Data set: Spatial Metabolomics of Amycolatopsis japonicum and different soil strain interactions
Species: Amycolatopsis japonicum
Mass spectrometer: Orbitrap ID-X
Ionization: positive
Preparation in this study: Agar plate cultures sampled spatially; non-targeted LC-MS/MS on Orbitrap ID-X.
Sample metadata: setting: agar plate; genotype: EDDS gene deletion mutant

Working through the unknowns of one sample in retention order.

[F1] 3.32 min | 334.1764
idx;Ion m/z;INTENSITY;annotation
1;263.139;13;C14H19N2O3+ (C3H5NO lost)
2;188.071;7;C11H10NO2+ (C6H14N2O2 lost)
3;169.097;4;C8H13N2O2+ (C9H11NO2 lost)
4;146.060;3;
5;141.102;20;C7H13N2O+ (C10H11NO3 lost)
6;120.081;5;C8H10N+
7;70.065;100;C4H8N+
Assignment: Likely Ala-Pro-Phe, CC(N)C(=O)N1CCCC1C(=O)NC(Cc1ccccc1)C(=O)O or a close isomer (C17H23N3O4, [M+H]+). Likely class: Polypeptides.
Structure candidates for C17H23N3O4 [M+H]+, most likely first: 75% Ala-Pro-Phe, CC(N)C(=O)N1CCCC1C(=O)NC(Cc1ccccc1)C(=O)O; 25% something else

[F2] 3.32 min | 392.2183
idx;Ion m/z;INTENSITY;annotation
1;279.135;39;
2;211.144;3;
3;183.150;10;C10H19N2O+
4;166.086;4;C9H12NO2+
5;149.023;3;
6;136.076;3;
7;120.081;5;C8H10N+
8;86.096;14;C5H12N+
9;70.065;100;C4H8N+
Assignment: [M+H]+ of C20H29N3O5; a weak lead is Ile-Pro-Tyr, CCC(C)C(N)C(=O)N1CCCC1C(=O)NC(Cc1ccc(O)cc1)C(=O)O or something close to it. Likely class: Carboxylic acids and derivatives.
Structure candidates for C20H29N3O5 [M+H]+, most likely first: 29% Ile-Pro-Tyr, CCC(C)C(N)C(=O)N1CCCC1C(=O)NC(Cc1ccc(O)cc1)C(=O)O; 15% Leu-Pro-Tyr, CC(C)CC(N)C(=O)N1CCCC1C(=O)NC(Cc1ccc(O)cc1)C(=O)O; 56% something else

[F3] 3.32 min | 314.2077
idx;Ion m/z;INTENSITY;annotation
1;242.774;5;
2;201.124;87;C9H17N2O3+ (C6H11NO lost)
3;197.128;22;C10H17N2O2+ (C5H11NO2 lost)
4;169.134;27;C9H17N2O+ (C6H11NO3 lost)
5;155.118;100;C8H15N2O+ (C7H13NO3 lost)
6;151.051;6;C7H7N2O2+ (C8H21NO2 lost)
7;141.138;8;C8H17N2+ (C7H11NO4 lost)
8;130.088;6;
9;112.112;38;C7H14N+
10;98.096;42;C6H12N+
11;86.096;57;C5H12N+
12;84.081;19;C5H10N+
13;84.044;6;C4H6NO+
14;72.081;26;C4H10N+
15;70.065;14;C4H8N+
16;69.070;17;C5H9+
17;58.065;6;C3H8N+
Assignment: Likely formula C15H27N3O4 ([M+H]+, ion C15H28N3O4+). Likely class: Carboxylic acids and derivatives.

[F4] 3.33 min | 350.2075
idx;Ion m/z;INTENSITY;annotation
1;233.165;26;C14H21N2O+ (C4H7NO3 lost)
2;203.138;3;
3;136.076;3;
4;130.828;4;
5;120.081;100;C8H10N+
6;86.096;82;C5H12N+
7;84.081;5;C5H10N+
8;70.065;6;C4H8N+
9;65.935;4;
Assignment: [M+H]+ of C18H27N3O4; a weak lead is Phe-Ile-Ala, CCC(C)C(NC(=O)C(N)Cc1ccccc1)C(=O)NC(C)C(=O)O or something close to it. Likely class: Polypeptides.
Structure candidates for C18H27N3O4 [M+H]+, most likely first: 6% Phe-Ile-Ala, CCC(C)C(NC(=O)C(N)Cc1ccccc1)C(=O)NC(C)C(=O)O; 6% Leu-Phe-Ala, CC(C)CC(N)C(=O)NC(Cc1ccccc1)C(=O)NC(C)C(=O)O; 4% Ile-Phe-Ala, CCC(C)C(N)C(=O)NC(Cc1ccccc1)C(=O)NC(C)C(=O)O; 3% Phe-Ala-Ile, CCC(C)C(NC(=O)C(C)NC(=O)C(N)Cc1ccccc1)C(=O)O; 81% something else

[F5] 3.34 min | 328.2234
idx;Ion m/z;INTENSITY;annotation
1;229.155;23;C11H21N2O3+ (C5H9NO lost)
2;215.139;27;C10H19N2O3+ (C6H11NO lost)
3;120.080;6;C8H10N+
4;86.096;15;C5H12N+
5;84.080;4;C5H10N+
6;72.081;11;C4H10N+
7;70.065;100;C4H8N+
Assignment: [M+H]+ of C16H29N3O4; a weak lead is CCC(C)C(NC(=O)C1CCCN1C(=O)C(N)C(C)C)C(=O)O or something close to it.
Structure candidates for C16H29N3O4 [M+H]+, most likely first: 28% Ile-Pro-Val, CCC(C)C(N)C(=O)N1CCCC1C(=O)NC(C(=O)O)C(C)C; 10% Leu-Pro-Val, CC(C)CC(N)C(=O)N1CCCC1C(=O)NC(C(=O)O)C(C)C; 3% CCC(C)C(NC(=O)C1CCCN1C(=O)C(N)C(C)C)C(=O)O; 59% something else

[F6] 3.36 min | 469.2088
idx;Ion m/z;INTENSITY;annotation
1;350.151;18;C20H20N3O3+ (C4H9NO3 lost)
2;322.155;50;C19H20N3O2+ (C5H9NO4 lost)
3;306.147;7;
4;289.120;15;C18H15N3O+•
5;277.134;9;C18H17N2O+ (C6H12N2O5 lost)
6;213.124;7;C10H17N2O3+
7;191.082;100;C10H11N2O2+
8;187.087;19;C11H11N2O+
9;171.077;6;C7H11N2O3+
10;159.092;47;C10H11N2+
11;159.076;12;C6H11N2O3+
12;136.076;90;C8H10NO+
13;132.081;17;C9H10N+
14;130.065;15;C9H8N+
15;119.049;5;C8H7O+
16;85.039;22;C3H5N2O+
17;84.081;5;C5H10N+
18;70.065;14;C4H8N+
Assignment: [M+H]+ of C24H28N4O6; a weak lead is CC(O)C(NC(=O)C(Cc1c[nH]c2ccccc12)NC(=O)C(N)Cc1ccc(O)cc1)C(=O)O or something close to it. Likely class: Polypeptides.
Structure candidates for C24H28N4O6 [M+H]+, most likely first: 60% CC(O)C(NC(=O)C(Cc1c[nH]c2ccccc12)NC(=O)C(N)Cc1ccc(O)cc1)C(=O)O; 40% something else

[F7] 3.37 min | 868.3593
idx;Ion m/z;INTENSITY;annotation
1;868.358;100;C38H58N7O12S2+ precursor
2;840.369;16;
3;739.319;14;
4;682.278;12;
5;324.145;33;
6;296.152;32;C12H26NO5S+
7;239.115;23;
8;198.219;9;
9;195.088;14;
10;160.168;8;
11;159.091;17;C10H11N2+
12;110.071;65;C5H8N3+
13;101.028;6;
Assignment: Tentative composition C38H58N7O12S2+. This ion alone may not settle the call.

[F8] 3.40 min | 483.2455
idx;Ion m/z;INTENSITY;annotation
1;334.139;6;C16H20N3O5+ (C6H15NO3 lost)
2;295.166;14;
3;278.857;4;
4;223.108;6;C11H15N2O3+
5;214.126;14;
6;213.124;24;C10H17N2O3+
7;168.790;5;
8;136.076;100;C8H10NO+
9;116.071;5;C5H10NO2+
10;86.096;13;C5H12N+
11;70.065;18;C4H8N+
Assignment: Tentative composition C22H35N4O8+. This ion alone may not settle the call.

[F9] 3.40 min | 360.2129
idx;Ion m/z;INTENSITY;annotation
1;243.134;14;C11H19N2O4+ (C5H11NO2 lost)
2;229.118;11;C10H17N2O4+ (C6H13NO2 lost)
3;201.123;37;C9H17N2O3+ (C7H13NO3 lost)
4;197.128;11;C10H17N2O2+ (C6H13NO4 lost)
5;183.113;5;C9H15N2O2+ (C7H15NO4 lost)
6;132.102;13;C6H14NO2+
7;102.055;13;C4H8NO2+
8;86.096;22;C5H12N+
9;84.044;14;C4H6NO+
10;72.080;100;C4H10N+
11;70.065;9;C4H8N+
Assignment: Likely formula C16H29N3O6 ([M+H]+, ion C16H30N3O6+).
Structure candidates for C16H29N3O6 [M+H]+, most likely first: 7% Val-Glu-Ile, CCC(C)C(NC(=O)C(CCC(=O)O)NC(=O)C(N)C(C)C)C(=O)O; 3% Glu-Val-Ile, CCC(C)C(NC(=O)C(NC(=O)C(N)CCC(=O)O)C(C)C)C(=O)O; 90% something else

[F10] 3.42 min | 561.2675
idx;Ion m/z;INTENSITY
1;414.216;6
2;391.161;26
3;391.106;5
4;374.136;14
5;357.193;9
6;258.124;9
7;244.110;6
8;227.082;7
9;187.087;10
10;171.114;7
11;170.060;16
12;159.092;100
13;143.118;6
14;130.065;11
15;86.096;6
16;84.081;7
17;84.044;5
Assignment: By mass alone: 159.092 C10H11N2+, 143.118 C7H15N2O+, 130.065 C9H8N+, 86.096 C5H12N+, 84.081 C5H10N+, 84.044 C4H6NO+. Commonly read as 159.092 (tryptophan immonium), though other structures fit. Tentative formulas, best first: C26H37N6O8+ (score 0.09, explains 87%). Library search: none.

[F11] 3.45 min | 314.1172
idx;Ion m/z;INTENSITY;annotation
1;268.129;60;C12H18N3O4+ (CH2S lost)
2;197.038;12;C8H9N2O2S+ (C5H11NO2 lost)
3;169.133;3;
4;169.043;25;C7H9N2OS+ (C6H11NO3 lost)
5;151.050;100;C7H7N2O2+ (C6H13NO2S lost)
6;141.048;6;C6H9N2S+ (C7H11NO4 lost)
7;125.071;24;C6H9N2O+ (C7H11NO3S lost)
8;123.055;9;C6H7N2O+ (C7H13NO3S lost)
9;112.022;5;C5H6NS+
10;111.055;9;C5H7N2O+
11;95.060;9;C5H7N2+
12;86.096;5;C5H12N+
13;84.080;4;
14;72.081;6;C4H10N+
Assignment: Tentative composition C13H20N3O4S+.

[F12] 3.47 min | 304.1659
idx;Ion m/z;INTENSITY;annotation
1;208.884;6;
2;205.098;16;C11H13N2O2+ (C5H9NO lost)
3;199.116;11;
4;188.071;77;C11H10NO2+ (C5H12N2O lost)
5;171.121;5;
6;159.092;7;C10H11N2+ (C6H11NO3 lost)
7;146.060;16;C9H8NO+ (C7H14N2O2 lost)
8;144.080;5;C10H10N+ (C6H12N2O3 lost)
9;133.966;8;
10;132.102;7;C6H14NO2+ (C10H8N2O lost)
11;131.053;38;
12;130.050;56;C5H8NO3+ (C11H14N2 lost)
13;115.955;5;
14;87.100;29;
15;86.096;55;C5H12N+
16;85.048;12;
17;84.044;27;C4H6NO+
18;72.081;100;C4H10N+
Assignment: Likely Val-trp, CC(C)C(N)C(=O)NC(Cc1c[nH]c2ccccc12)C(=O)O or a close isomer (C16H21N3O3, [M+H]+). Likely class: Carboxylic acids and derivatives.
Structure candidates for C16H21N3O3 [M+H]+, most likely first: 26% Val-trp, CC(C)C(N)C(=O)NC(Cc1c[nH]c2ccccc12)C(=O)O; 6% 2-(2-aminopentanoylamino)-3-(1H-indol-3-yl)propanoic acid, CCCC(N)C(=O)NC(Cc1c[nH]c2ccccc12)C(=O)O; 68% something else

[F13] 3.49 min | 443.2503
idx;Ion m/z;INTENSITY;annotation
1;292.835;5;
2;229.155;47;C11H21N2O3+
3;216.144;7;
4;215.139;16;C10H19N2O3+
5;199.145;4;C10H19N2O2+
6;187.108;7;C8H15N2O3+
7;173.092;61;C7H13N2O3+
8;170.864;4;
9;163.962;4;
10;126.091;5;C7H12NO+
11;86.096;28;C5H12N+
12;84.080;18;C5H10N+
13;83.920;4;
14;72.081;13;C4H10N+
15;70.065;100;C4H8N+
Assignment: Likely formula C20H34N4O7 ([M+H]+, ion C20H35N4O7+).

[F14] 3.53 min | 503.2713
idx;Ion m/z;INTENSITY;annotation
1;449.379;7;
2;372.178;9;
3;261.146;10;
4;243.135;100;
5;225.121;5;
6;215.140;48;C10H19N2O3+
7;213.850;5;
8;197.129;41;C10H17N2O2+
9;132.102;16;C6H14NO2+
10;86.096;68;C5H12N+
11;84.045;7;C4H6NO+
12;70.065;13;C4H8N+
Assignment: The ion is C22H39N4O9+. Likely class: Polypeptides.

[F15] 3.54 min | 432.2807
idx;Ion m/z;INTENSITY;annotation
1;415.254;4;C18H39O10+ (NH3 lost)
2;198.113;8;C10H16NO3+
3;177.112;10;C8H17O4+ from *CCOCCOCCOCCO
4;133.086;48;C6H13O3+ from *CCOCCOCCO
5;89.059;100;C4H9O2+ from *CCOCCO
6;87.044;7;C4H7O2+
7;86.096;5;
8;84.044;4;
9;70.065;4;
Assignment: [M+NH4]+ of C18H38O10, probably Nonaethylene glycol, OCCOCCOCCOCCOCCOCCOCCOCCOCCO. Likely class: Organooxygen compounds.
Structure candidates for C18H38O10 [M+NH4]+, most likely first: 86% Nonaethylene glycol, OCCOCCOCCOCCOCCOCCOCCOCCOCCO; 14% something else

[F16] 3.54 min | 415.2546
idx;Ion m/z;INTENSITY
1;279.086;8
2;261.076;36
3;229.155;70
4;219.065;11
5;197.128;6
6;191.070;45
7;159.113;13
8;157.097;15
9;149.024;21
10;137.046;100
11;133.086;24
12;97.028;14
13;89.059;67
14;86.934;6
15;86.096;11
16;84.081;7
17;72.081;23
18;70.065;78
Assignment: By mass alone: 159.113 C7H15N2O2+, 157.097 C7H13N2O2+, 137.046 C5H5N4O+, 133.086 C6H13O3+, 97.028 C5H5O2+, 89.059 C4H9O2+, 86.096 C5H12N+, 84.081 C5H10N+, 72.081 C4H10N+, 70.065 C4H8N+. Commonly read as 133.086 (polyethylene glycol unit), 89.059 (polyethylene glycol unit), 70.065 (proline immonium), though other structures fit. Formula: undetermined. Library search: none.

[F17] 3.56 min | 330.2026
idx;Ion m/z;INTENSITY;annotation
1;217.119;7;C9H17N2O4+ (C6H11NO lost)
2;213.124;4;C10H17N2O3+ (C5H11NO2 lost)
3;195.113;5;C10H15N2O2+ (C5H13NO3 lost)
4;185.129;9;C9H17N2O2+ (C6H11NO3 lost)
5;171.113;5;C8H15N2O2+ (C7H13NO3 lost)
6;167.118;4;C9H15N2O+ (C6H13NO4 lost)
7;139.123;14;C8H15N2+ (C7H13NO5 lost)
8;129.102;6;C6H13N2O+
9;128.107;100;C7H14NO+
10;122.097;5;C8H12N+
11;118.086;8;C5H12NO2+
12;110.096;4;C7H12N+
13;100.112;9;C6H14N+
14;86.096;28;C5H12N+
15;84.081;6;C5H10N+
16;72.081;12;C4H10N+
17;70.065;8;C4H8N+
18;60.044;5;C2H6NO+
Assignment: Likely formula C15H27N3O5 ([M+H]+, ion C15H28N3O5+).

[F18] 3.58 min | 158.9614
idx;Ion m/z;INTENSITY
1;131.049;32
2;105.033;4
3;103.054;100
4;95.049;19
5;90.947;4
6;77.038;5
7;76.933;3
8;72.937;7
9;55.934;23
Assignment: Likely inorganic or metal-containing ion. A better scan would help confirm this.

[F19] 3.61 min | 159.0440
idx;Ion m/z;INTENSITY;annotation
1;159.044;6;C10H7O2+ precursor
2;131.049;34;C9H7O+ (CO lost)
3;105.033;4;
4;103.054;100;C8H7+ (C2O2 lost)
5;95.049;19;
6;90.947;4;
7;76.933;4;
8;72.937;8;
9;55.934;25;
Assignment: Likely formula C10H6O2 ([M+H]+, ion C10H7O2+).
Structure candidates for C10H6O2 [M+H]+, most likely first: 21% 1,2-Naphthoquinone, O=C1C=Cc2ccccc2C1=O; 18% 1,4-Naphthoquinone, O=C1C=CC(=O)c2ccccc21; 8% azulene-1,8-dione, O=C1C=Cc2ccccc(=O)c21; 6% azulene-1,7-dione, O=C1C=Cc2cccc(=O)cc21; 5% azulene-1,5-dione, O=C1C=Cc2cc(=O)cccc21; 42% something else

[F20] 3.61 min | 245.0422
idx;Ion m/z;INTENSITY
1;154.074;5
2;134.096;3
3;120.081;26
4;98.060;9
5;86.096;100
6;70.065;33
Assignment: By mass alone: 98.060 C5H8NO+, 70.065 C4H8N+. Commonly read as 70.065 (proline immonium), though other structures fit. Tentative formulas, best first: C9H13N2O2S2+ (score 0.16, explains 78%). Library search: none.

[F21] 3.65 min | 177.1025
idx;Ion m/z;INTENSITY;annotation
1;177.102;7;C10H13N2O+ precursor
2;149.107;100;C9H13N2+ (CO lost)
3;139.087;8;C7H11N2O+ (C3H2 lost)
4;135.946;6;
5;128.950;14;
6;121.076;4;
7;107.950;3;
8;107.060;8;C6H7N2+ (C4H6O lost)
9;96.961;9;
10;90.947;8;
11;80.049;13;C5H6N+ (C5H7NO lost)
12;72.937;13;
13;56.965;9;
14;55.934;56;
15;53.039;3;
Assignment: Tentative composition C10H13N2O+.

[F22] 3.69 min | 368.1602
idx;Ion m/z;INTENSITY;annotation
1;205.097;11;C11H13N2O2+ (C9H9NO2 lost)
2;188.071;43;C11H10NO2+ (C9H12N2O2 lost)
3;159.092;4;
4;146.060;7;C9H8NO+
5;136.076;100;C8H10NO+
6;119.049;7;C8H7O+
7;91.054;4;C7H7+
Assignment: Likely YW dipeptide, NC(Cc1ccc(O)cc1)C(=O)NC(Cc1c[nH]c2ccccc12)C(=O)O or a close isomer (C20H21N3O4, [M+H]+). Likely class: Carboxylic acids and derivatives.
Structure candidates for C20H21N3O4 [M+H]+, most likely first: 75% YW dipeptide, NC(Cc1ccc(O)cc1)C(=O)NC(Cc1c[nH]c2ccccc12)C(=O)O; 25% something else

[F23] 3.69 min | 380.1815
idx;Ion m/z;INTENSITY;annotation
1;263.102;4;C13H15N2O4+ (C5H11NO2 lost)
2;235.108;13;C12H15N2O3+ (C6H11NO3 lost)
3;233.113;9;C9H17N2O5+ (C9H9NO lost)
4;217.098;16;
5;198.077;3;
6;191.119;5;C11H15N2O+ (C7H11NO5 lost)
7;187.108;7;C8H15N2O3+ (C10H11NO3 lost)
8;152.070;4;C8H10NO2+
9;120.081;100;C8H10N+
10;118.086;6;C5H12NO2+
11;72.081;10;C4H10N+
12;70.065;5;C4H8N+
Assignment: Likely Phe-Asp-Val, CC(C)C(NC(=O)C(CC(=O)O)NC(=O)C(N)Cc1ccccc1)C(=O)O or a close isomer (C18H25N3O6, [M+H]+). Likely class: Carboxylic acids and derivatives.
Structure candidates for C18H25N3O6 [M+H]+, most likely first: 71% Phe-Asp-Val, CC(C)C(NC(=O)C(CC(=O)O)NC(=O)C(N)Cc1ccccc1)C(=O)O; 29% something else

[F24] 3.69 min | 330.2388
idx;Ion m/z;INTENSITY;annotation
1;263.119;4;
2;234.092;12;
3;190.101;4;
4;171.149;28;C9H19N2O+ (C7H13NO3 lost)
5;138.034;12;
6;136.076;5;C8H10NO+ (C8H22N2O3 lost)
7;129.102;7;C6H13N2O+
8;128.107;9;C7H14NO+
9;121.084;6;
10;120.081;10;C8H10N+
11;120.024;10;
12;116.107;15;C6H14NO+
13;86.096;16;C5H12N+
14;84.081;11;C5H10N+
15;72.081;100;C4H10N+
16;70.065;6;C4H8N+
Assignment: Likely formula C16H31N3O4 ([M+H]+, ion C16H32N3O4+). A better scan would help confirm this.
Structure candidates for C16H31N3O4 [M+H]+, most likely first: 29% Val-Val-Ile, CCC(C)C(NC(=O)C(NC(=O)C(N)C(C)C)C(C)C)C(=O)O; 10% Val-Val-Leu, CC(C)CC(NC(=O)C(NC(=O)C(N)C(C)C)C(C)C)C(=O)O; 3% Ile-Val-Val, CCC(C)C(N)C(=O)NC(C(=O)NC(C(=O)O)C(C)C)C(C)C; 58% something else

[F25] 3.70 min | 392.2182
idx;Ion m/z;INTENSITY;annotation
1;384.328;4;
2;233.130;13;
3;229.155;53;C11H21N2O3+ (C9H9NO2 lost)
4;183.152;4;
5;149.024;9;C8H5O3+
6;136.076;27;C8H10NO+
7;133.032;4;
8;116.071;4;
9;86.096;8;C5H12N+
10;84.080;3;
11;70.065;100;C4H8N+
Assignment: [M+H]+ of C20H29N3O5; a weak lead is Tyr-Pro-Ile, CCC(C)C(NC(=O)C1CCCN1C(=O)C(N)Cc1ccc(O)cc1)C(=O)O or something close to it.
Structure candidates for C20H29N3O5 [M+H]+, most likely first: 18% Tyr-Pro-Ile, CCC(C)C(NC(=O)C1CCCN1C(=O)C(N)Cc1ccc(O)cc1)C(=O)O; 18% Tyr-Pro-Leu, CC(C)CC(NC(=O)C1CCCN1C(=O)C(N)Cc1ccc(O)cc1)C(=O)O; 64% something else
